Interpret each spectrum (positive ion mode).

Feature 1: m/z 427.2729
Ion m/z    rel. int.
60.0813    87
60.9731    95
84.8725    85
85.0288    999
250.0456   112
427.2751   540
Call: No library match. No confident formula. By mass alone: 85.0288 C4H5O2+, 60.0813 C3H10N+. Eluted at 7.2 min.

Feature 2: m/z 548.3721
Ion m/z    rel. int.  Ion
86.0967    119        C5H12N+
104.1072   469        C5H14NO+
184.0737   999        C5H15NO4P+
Call: A weak lead: LPC 20:2, C28H54NO7P, [M+H]+. Confidence 0.59. Eluted at 6.5 min.

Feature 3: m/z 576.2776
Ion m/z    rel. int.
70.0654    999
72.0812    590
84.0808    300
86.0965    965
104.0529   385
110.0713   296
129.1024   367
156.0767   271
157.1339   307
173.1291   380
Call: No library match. Tentative formulas, best first: C25H42N3O12+ (score 0.21, explains 88%). By mass alone: 173.1291 C8H17N2O2+, 157.1339 C8H17N2O+, 156.0767 C6H10N3O2+, 129.1024 C6H13N2O+, 110.0713 C5H8N3+, 86.0965 C5H12N+, 84.0808 C5H10N+, 72.0812 C4H10N+, 70.0654 C4H8N+. Eluted at 2.1 min.

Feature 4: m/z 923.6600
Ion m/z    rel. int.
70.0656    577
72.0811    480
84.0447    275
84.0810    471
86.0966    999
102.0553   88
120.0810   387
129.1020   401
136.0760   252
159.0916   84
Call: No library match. No confident formula. By mass alone: 159.0916 C10H11N2+, 136.0760 C8H10NO+, 120.0810 C8H10N+, 102.0553 C4H8NO2+, 86.0966 C5H12N+, 84.0810 C5H10N+, 84.0447 C4H6NO+, 72.0811 C4H10N+, 70.0656 C4H8N+. Eluted at 5.0 min.

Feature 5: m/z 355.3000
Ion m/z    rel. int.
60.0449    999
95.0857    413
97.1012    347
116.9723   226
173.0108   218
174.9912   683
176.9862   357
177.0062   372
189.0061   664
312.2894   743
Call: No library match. No confident formula. By mass alone: 97.1012 C7H13+, 95.0857 C7H11+, 60.0449 C2H6NO+. Eluted at 8.2 min.

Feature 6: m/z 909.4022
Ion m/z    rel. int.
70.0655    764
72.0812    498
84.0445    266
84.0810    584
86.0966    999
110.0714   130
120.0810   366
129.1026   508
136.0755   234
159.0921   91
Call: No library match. No confident formula. By mass alone: 159.0921 C10H11N2+, 129.1026 C6H13N2O+, 120.0810 C8H10N+, 110.0714 C5H8N3+, 86.0966 C5H12N+, 84.0810 C5H10N+, 84.0445 C4H6NO+, 72.0812 C4H10N+, 70.0655 C4H8N+. Eluted at 4.2 min.

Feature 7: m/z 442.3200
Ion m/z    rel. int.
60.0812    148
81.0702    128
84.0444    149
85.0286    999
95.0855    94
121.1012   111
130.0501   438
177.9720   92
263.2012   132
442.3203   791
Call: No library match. No confident formula. By mass alone: 130.0501 C5H8NO3+, 121.1012 C9H13+, 95.0855 C7H11+, 85.0286 C4H5O2+, 84.0444 C4H6NO+, 81.0702 C6H9+, 60.0812 C3H10N+. Eluted at 4.9 min.

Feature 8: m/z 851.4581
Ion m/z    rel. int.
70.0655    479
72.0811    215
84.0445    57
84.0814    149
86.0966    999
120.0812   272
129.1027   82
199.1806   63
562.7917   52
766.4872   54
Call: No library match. No confident formula. By mass alone: 129.1027 C6H13N2O+, 120.0812 C8H10N+, 86.0966 C5H12N+, 84.0814 C5H10N+, 84.0445 C4H6NO+, 72.0811 C4H10N+, 70.0655 C4H8N+. Eluted at 3.6 min.

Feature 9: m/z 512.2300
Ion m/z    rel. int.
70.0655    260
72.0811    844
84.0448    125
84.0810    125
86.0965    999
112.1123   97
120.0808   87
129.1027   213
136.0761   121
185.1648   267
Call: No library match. No confident formula. By mass alone: 136.0761 C8H10NO+, 129.1027 C6H13N2O+, 120.0808 C8H10N+, 112.1123 C7H14N+, 86.0965 C5H12N+, 84.0810 C5H10N+, 84.0448 C4H6NO+, 72.0811 C4H10N+, 70.0655 C4H8N+. Eluted at 1.9 min.

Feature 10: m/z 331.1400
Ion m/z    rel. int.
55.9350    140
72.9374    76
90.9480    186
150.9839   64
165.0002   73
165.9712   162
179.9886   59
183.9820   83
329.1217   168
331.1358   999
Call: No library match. No confident formula. Eluted at 7.1 min.

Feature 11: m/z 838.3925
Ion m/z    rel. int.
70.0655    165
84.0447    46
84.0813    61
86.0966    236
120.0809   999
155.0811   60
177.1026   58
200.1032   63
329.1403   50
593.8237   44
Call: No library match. No confident formula. By mass alone: 120.0809 C8H10N+, 86.0966 C5H12N+, 84.0813 C5H10N+, 70.0655 C4H8N+. Eluted at 2.7 min.

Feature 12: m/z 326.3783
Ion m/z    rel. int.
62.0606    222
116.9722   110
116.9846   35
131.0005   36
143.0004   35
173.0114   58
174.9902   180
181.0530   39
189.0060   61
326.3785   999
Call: Ion formula probably C22H48N+. A better scan would help confirm this. Eluted at 7.5 min.

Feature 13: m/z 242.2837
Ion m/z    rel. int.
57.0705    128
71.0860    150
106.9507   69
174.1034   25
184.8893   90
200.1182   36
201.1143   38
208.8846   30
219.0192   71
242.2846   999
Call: Ion formula C16H36N+; adduct and structure open. Eluted at 11.8 min.

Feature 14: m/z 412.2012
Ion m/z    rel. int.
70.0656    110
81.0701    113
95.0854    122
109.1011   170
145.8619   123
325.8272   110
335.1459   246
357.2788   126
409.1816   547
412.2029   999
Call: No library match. No confident formula. By mass alone: 109.1011 C8H13+, 95.0854 C7H11+, 81.0701 C6H9+, 70.0656 C4H8N+. Eluted at 5.7 min.

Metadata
Organism: Mus musculus
Instrument: Q Exactive
Sample: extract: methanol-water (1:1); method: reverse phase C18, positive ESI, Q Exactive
Dataset: ABX 3D Mouse Plates 1-16
